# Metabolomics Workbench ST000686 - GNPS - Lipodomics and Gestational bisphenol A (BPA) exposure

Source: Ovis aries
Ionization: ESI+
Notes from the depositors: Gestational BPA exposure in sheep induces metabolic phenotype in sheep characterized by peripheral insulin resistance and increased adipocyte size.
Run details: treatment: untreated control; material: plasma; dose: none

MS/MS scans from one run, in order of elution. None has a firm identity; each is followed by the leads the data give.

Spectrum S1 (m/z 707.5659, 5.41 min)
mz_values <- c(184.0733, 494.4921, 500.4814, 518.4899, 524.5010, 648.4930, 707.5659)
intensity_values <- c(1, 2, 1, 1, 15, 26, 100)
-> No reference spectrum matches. Candidate ion formulas, none certain: C38H80N2O7P+ (94% of fragment height). Mass differences fit C3H9N to 648.4930.

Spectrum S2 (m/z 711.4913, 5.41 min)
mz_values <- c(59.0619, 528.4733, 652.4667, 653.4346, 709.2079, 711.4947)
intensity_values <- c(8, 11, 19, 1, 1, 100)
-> Tentative composition C42H67N2O7+. This ion alone may not settle the call.

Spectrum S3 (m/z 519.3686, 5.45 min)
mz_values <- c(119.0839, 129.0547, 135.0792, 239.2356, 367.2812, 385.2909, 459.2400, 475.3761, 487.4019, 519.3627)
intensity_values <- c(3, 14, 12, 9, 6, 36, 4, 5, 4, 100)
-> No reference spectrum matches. No formula scored well.

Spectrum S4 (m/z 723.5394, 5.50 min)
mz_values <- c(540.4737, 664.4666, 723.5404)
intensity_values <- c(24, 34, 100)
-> A weak lead: SM 34:2;O2, C39H77N2O6P, [M+Na]+. (p = 0.56).
Peak formulas, by exact mass: m/z 664.4666 C36H68NNaO6P+ (C3H9N lost) | m/z 723.5404 C39H77N2NaO6P+ (precursor)

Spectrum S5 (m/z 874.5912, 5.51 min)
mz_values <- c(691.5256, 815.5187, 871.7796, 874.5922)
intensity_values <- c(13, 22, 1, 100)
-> Probably PC 40:5;O, C48H86NO9P, as [M+Na]+. (p = 0.87).
Peak formulas, by exact mass: m/z 815.5187 C45H77NaO9P+ (C3H9N lost) | m/z 874.5922 C48H86NNaO9P+ (precursor)

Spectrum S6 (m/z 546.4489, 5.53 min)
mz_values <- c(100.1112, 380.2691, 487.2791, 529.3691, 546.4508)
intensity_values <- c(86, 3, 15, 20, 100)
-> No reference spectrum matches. Candidate ion formulas, none certain: C34H60NO4+ (45% of fragment height). Low-mass fragments fit 100.1112 C6H14N+.

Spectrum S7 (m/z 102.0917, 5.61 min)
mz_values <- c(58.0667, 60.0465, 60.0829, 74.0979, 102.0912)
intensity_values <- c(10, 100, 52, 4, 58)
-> Tentative composition C5H12NO+.

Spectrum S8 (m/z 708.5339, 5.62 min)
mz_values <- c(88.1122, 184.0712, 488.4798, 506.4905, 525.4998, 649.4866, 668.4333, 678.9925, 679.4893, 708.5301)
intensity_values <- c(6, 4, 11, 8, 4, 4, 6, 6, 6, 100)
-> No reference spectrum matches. Candidate ion formulas, none certain: C48H70NO3+ (60% of fragment height). Low-mass fragments fit 88.1122 C5H14N+.

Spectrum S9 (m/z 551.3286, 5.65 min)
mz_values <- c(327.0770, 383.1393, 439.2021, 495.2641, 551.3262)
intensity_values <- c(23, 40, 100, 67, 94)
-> Tentatively bis(2,4-ditert-butylphenyl) phenyl phosphate, CC(C)(C)c1ccc(OP(=O)(Oc2ccccc2)Oc2ccc(C(C)(C)C)cc2C(C)(C)C)c(C(C)(C)C)c1 (C34H47O4P, [M+H]+). Likely class: Organic phosphoric acids and derivatives. (p = 0.55).
Peak formulas, by exact mass: m/z 327.0770 C18H16O4P+ | m/z 383.1393 C22H24O4P+ (C12H24 lost) | m/z 439.2021 C26H32O4P+ (C8H16 lost) | m/z 495.2641 C30H40O4P+ (C4H8 lost) | m/z 551.3262 C34H48O4P+ (precursor)
Ranked candidates for C34H47O4P [M+H]+: bis(2,4-ditert-butylphenyl) phenyl phosphate, CC(C)(C)c1ccc(OP(=O)(Oc2ccccc2)Oc2ccc(C(C)(C)C)cc2C(C)(C)C)c(C(C)(C)C)c1 0.55 | none of these 0.45

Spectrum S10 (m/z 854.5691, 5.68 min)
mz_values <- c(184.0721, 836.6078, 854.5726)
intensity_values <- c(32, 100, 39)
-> Tentative composition C50H81NO8P+.

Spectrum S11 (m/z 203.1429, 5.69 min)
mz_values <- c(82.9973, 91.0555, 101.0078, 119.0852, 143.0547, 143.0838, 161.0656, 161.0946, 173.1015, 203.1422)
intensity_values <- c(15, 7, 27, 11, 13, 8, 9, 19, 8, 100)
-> Tentative composition C14H19O+. May be an in-source fragment.

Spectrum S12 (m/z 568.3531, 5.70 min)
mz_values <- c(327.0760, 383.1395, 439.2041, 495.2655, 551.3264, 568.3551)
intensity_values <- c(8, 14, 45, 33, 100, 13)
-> C34H51NO4P+; most likely C34H47O4P as [M+NH4]+. No structure assigned. (p = 0.90).
Peak formulas, by exact mass: m/z 327.0760 C18H16O4P+ | m/z 383.1395 C22H24O4P+ (C12H27N lost) | m/z 439.2041 C26H32O4P+ (C8H19N lost) | m/z 495.2655 C30H40O4P+ (C4H11N lost) | m/z 551.3264 C34H48O4P+ (NH3 lost) | m/z 568.3551 C34H51NO4P+ (precursor)
Ranked candidates for C34H47O4P [M+NH4]+: bis(2,4-ditert-butylphenyl) phenyl phosphate, CC(C)(C)c1ccc(OP(=O)(Oc2ccccc2)Oc2ccc(C(C)(C)C)cc2C(C)(C)C)c(C(C)(C)C)c1 0.22 | CC(C)(C)c1ccc(OP(=O)(Oc2ccc(C(C)(C)C)cc2)Oc2ccc(C(C)(C)C)cc2C(C)(C)C)cc1 (in silico) 0.12 | none of these 0.66

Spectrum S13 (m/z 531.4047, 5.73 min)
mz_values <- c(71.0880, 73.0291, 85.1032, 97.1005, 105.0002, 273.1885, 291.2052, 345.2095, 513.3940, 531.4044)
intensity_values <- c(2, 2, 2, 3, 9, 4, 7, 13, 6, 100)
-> C30H59O5S+; most likely C30H58O5S as [M+H]+. No structure assigned. Likely class: Carboxylic acids and derivatives. (p = 0.88).
Peak formulas, by exact mass: m/z 73.0291 C3H5O2+ | m/z 97.1005 C7H13+ | m/z 105.0002 C3H5O2S+ | m/z 273.1885 C15H29O2S+ | m/z 345.2095 C18H33O4S+ (C12H26O lost) | m/z 513.3940 C30H57O4S+ (H2O lost) | m/z 531.4044 C30H59O5S+ (precursor)
Ranked candidates for C30H58O5S [M+H]+: CCCCCCCCCCCCOC(=O)CCSCCC(=O)OCCCCCCCCCCCCO (in silico) 0.14 | Didodecyl 3,3'-sulphinylbispropionate, CCCCCCCCCCCCOC(=O)CC[S+]([O-])CCC(=O)OCCCCCCCCCCCC 0.13 | CCCCCCCCCCCCOC(=O)CCSCCC(=O)OCCCCCCC(O)CCCCC 0.08 | none of these 0.65

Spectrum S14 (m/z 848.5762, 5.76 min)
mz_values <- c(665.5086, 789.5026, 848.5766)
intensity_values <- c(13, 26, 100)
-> Probably PC 38:4;O, C46H84NO9P, as [M+Na]+. (p = 0.88).
Peak formulas, by exact mass: m/z 789.5026 C43H75NaO9P+ (C3H9N lost) | m/z 848.5766 C46H84NNaO9P+ (precursor)

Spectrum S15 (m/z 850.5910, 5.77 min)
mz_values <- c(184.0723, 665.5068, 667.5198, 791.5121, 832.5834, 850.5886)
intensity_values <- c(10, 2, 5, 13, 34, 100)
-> Probably PC 40:6;O, C48H84NO9P, as [M+H]+. (p = 0.83).
Peak formulas, by exact mass: m/z 184.0723 C5H15NO4P+ | m/z 665.5068 C36H74O8P+ (C12H11NO lost) | m/z 667.5198 C43H72O3P+ (C5H13NO6 lost) | m/z 832.5834 C48H83NO8P+ (H2O lost) | m/z 850.5886 C48H85NO9P+ (precursor)

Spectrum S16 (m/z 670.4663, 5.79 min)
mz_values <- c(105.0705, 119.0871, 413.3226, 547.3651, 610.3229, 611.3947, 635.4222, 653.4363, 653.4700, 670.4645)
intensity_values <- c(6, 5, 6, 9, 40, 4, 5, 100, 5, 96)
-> Tentatively CCCCCCCCCCCCCCCCCC(=O)OCC(O)C1OC(c2ccc(C)cc2)OC2COC(c3ccc(C)cc3)OC21 or a related isomer (C40H60O7, [M+NH4]+). (p = 0.56).
Peak formulas, by exact mass: m/z 105.0705 C8H9+ | m/z 413.3226 C24H45O5+ | m/z 547.3651 C32H51O7+ (C8H13N lost) | m/z 653.4363 C40H61O7+ (NH3 lost) | m/z 670.4645 C40H64NO7+ (precursor)
Ranked candidates for C40H60O7 [M+NH4]+: CCCCCCCCCCCCCCCCCC(=O)OCC(O)C1OC(c2ccc(C)cc2)OC2COC(c3ccc(C)cc3)OC21 0.56 | none of these 0.44

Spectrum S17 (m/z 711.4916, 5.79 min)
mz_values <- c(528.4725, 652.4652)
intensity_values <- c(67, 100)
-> Tentative composition C42H67N2O7+. This ion alone may not settle the call. (p = 0.62)

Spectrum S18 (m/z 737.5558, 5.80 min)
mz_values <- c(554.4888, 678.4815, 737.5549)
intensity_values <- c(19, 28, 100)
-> C40H79N2NaO6P+; most likely C40H79N2O6P as [M+Na]+. No structure assigned. (p = 0.96).
Peak formulas, by exact mass: m/z 678.4815 C37H70NNaO6P+ (C3H9N lost) | m/z 737.5549 C40H79N2NaO6P+ (precursor)

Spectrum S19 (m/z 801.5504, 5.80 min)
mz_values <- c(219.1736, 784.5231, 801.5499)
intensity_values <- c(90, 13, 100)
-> Tentatively Irganox 3114, CC(C)(C)c1cc(Cn2c(=O)n(Cc3cc(C(C)(C)C)c(O)c(C(C)(C)C)c3)c(=O)n(Cc3cc(C(C)(C)C)c(O)c(C(C)(C)C)c3)c2=O)cc(C(C)(C)C)c1O (C48H69N3O6, [M+NH4]+). Likely class: Benzene and substituted derivatives. (p = 0.65).
Peak formulas, by exact mass: m/z 219.1736 C15H23O+ | m/z 784.5231 C48H70N3O6+ (NH3 lost) | m/z 801.5499 C48H73N4O6+ (precursor)
Ranked candidates for C48H69N3O6 [M+NH4]+: Irganox 3114, CC(C)(C)c1cc(Cn2c(=O)n(Cc3cc(C(C)(C)C)c(O)c(C(C)(C)C)c3)c(=O)n(Cc3cc(C(C)(C)C)c(O)c(C(C)(C)C)c3)c2=O)cc(C(C)(C)C)c1O 0.65 | none of these 0.35

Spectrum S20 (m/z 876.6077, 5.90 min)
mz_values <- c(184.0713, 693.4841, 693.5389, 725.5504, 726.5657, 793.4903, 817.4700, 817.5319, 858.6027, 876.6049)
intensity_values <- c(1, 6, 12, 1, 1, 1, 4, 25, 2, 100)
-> C48H88NNaO9P+; most likely C48H88NO9P as [M+Na]+. No structure assigned. Likely class: Glycerophospholipids. (p = 0.92).
Peak formulas, by exact mass: m/z 817.5319 C45H79NaO9P+ (C3H9N lost) | m/z 858.6027 C48H86NNaO8P+ (H2O lost) | m/z 876.6049 C48H88NNaO9P+ (precursor)

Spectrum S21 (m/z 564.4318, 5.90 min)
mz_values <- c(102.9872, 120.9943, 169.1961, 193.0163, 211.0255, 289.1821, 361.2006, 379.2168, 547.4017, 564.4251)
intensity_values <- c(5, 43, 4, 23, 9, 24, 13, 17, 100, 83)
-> Tentatively Propanoic acid, 3,3'-sulfonylbis-, didodecyl ester, CCCCCCCCCCCCOC(=O)CCS(=O)(=O)CCC(=O)OCCCCCCCCCCCC or a related isomer (C30H58O6S, [M+NH4]+). (p = 0.61).
Peak formulas, by exact mass: m/z 120.9943 C3H5O3S+ | m/z 193.0163 C6H9O5S+ | m/z 211.0255 C6H11O6S+ | m/z 289.1821 C15H29O3S+ | m/z 379.2168 C18H35O6S+ (C12H27N lost) | m/z 547.4017 C30H59O6S+ (NH3 lost) | m/z 564.4251 C30H62NO6S+ (precursor)
Ranked candidates for C30H58O6S [M+NH4]+: Propanoic acid, 3,3'-sulfonylbis-, didodecyl ester, CCCCCCCCCCCCOC(=O)CCS(=O)(=O)CCC(=O)OCCCCCCCCCCCC 0.61 | none of these 0.39

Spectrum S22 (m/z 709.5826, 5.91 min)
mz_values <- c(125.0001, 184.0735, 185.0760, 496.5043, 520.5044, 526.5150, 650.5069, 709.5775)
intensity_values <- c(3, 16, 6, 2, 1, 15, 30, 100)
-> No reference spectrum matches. Candidate ion formulas, none certain: C38H82N2O7P+ (85% of fragment height). Mass differences fit C3H9N to 650.5069.

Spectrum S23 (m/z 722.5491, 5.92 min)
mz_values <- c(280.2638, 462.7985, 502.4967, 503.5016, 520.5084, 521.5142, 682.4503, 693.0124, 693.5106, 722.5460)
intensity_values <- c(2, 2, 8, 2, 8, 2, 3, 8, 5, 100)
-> Tentative composition C40H78NNaO6P+. This ion alone may not settle the call. (p = 0.69).
Peak formulas, by exact mass: m/z 280.2638 C18H34NO+ | m/z 722.5460 C40H78NNaO6P+ (precursor)

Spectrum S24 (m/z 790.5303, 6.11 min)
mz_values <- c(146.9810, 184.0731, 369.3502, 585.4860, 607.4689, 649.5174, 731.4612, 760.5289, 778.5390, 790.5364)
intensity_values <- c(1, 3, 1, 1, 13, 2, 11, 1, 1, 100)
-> Tentative composition C43H78NNaO8P+. This ion alone may not settle the call. (p = 0.55).
Peak formulas, by exact mass: m/z 146.9810 C2H5NaO4P+ | m/z 731.4612 C40H69NaO8P+ (C3H9N lost) | m/z 760.5289 C42H76NNaO7P+ (CH2O lost) | m/z 790.5364 C43H78NNaO8P+ (precursor)

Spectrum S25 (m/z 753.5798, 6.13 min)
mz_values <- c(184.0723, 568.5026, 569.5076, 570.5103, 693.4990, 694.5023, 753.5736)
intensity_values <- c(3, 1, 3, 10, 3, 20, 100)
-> A weak lead: SM 36:2;O2, C41H81N2O6P, [M+Na]+. The selected precursor is its M+2 isotope peak. (p = 0.53)

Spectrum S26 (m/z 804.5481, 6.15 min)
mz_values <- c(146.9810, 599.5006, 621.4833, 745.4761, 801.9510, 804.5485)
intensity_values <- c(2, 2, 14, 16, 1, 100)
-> C44H80NNaO8P+; most likely C44H80NO8P as [M+Na]+. No structure assigned. Likely class: Glycerophospholipids. (p = 0.74).
Peak formulas, by exact mass: m/z 146.9810 C2H5NaO4P+ | m/z 745.4761 C41H71NaO8P+ (C3H9N lost) | m/z 804.5485 C44H80NNaO8P+ (precursor)

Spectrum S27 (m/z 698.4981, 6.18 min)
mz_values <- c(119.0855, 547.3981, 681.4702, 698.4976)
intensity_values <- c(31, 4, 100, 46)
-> Tentative composition C42H68NO7+. (p = 0.58).
Peak formulas, by exact mass: m/z 119.0855 C9H11+ | m/z 681.4702 C42H65O7+ (NH3 lost) | m/z 698.4976 C42H68NO7+ (precursor)
Ranked candidates for C42H64O7 [M+NH4]+: CCCCCCCCCCCCCCCCCC(=O)OCC(O)C1OC(c2ccc(C)c(C)c2)OC2COC(c3ccc(C)c(C)c3)OC21 0.14 | none of these 0.86

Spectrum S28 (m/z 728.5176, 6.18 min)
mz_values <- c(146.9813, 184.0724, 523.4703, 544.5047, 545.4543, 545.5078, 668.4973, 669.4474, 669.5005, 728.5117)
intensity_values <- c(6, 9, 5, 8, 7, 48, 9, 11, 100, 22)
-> A weak lead: PC 30:0, C38H76NO8P, [M+Na]+. This ion alone may not settle the call. (p = 0.58).
Peak formulas, by exact mass: m/z 146.9813 C2H5NaO4P+ | m/z 668.4973 C36H72NNaO6P+ (C2H4O2 lost) | m/z 669.4474 C35H67NaO8P+ (C3H9N lost) | m/z 728.5117 C38H76NNaO8P+ (precursor)

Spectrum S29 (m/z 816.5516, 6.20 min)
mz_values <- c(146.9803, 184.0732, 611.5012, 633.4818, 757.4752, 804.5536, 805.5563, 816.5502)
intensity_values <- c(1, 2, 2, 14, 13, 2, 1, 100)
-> C45H80NNaO8P+; most likely C45H80NO8P as [M+Na]+. No structure assigned. Likely class: Glycerophospholipids. (p = 0.87).
Peak formulas, by exact mass: m/z 146.9803 C2H5NaO4P+ | m/z 757.4752 C42H71NaO8P+ (C3H9N lost) | m/z 816.5502 C45H80NNaO8P+ (precursor)

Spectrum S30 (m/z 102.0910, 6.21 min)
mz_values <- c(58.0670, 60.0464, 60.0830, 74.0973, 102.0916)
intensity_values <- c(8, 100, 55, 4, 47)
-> Tentative composition C5H12NO+.
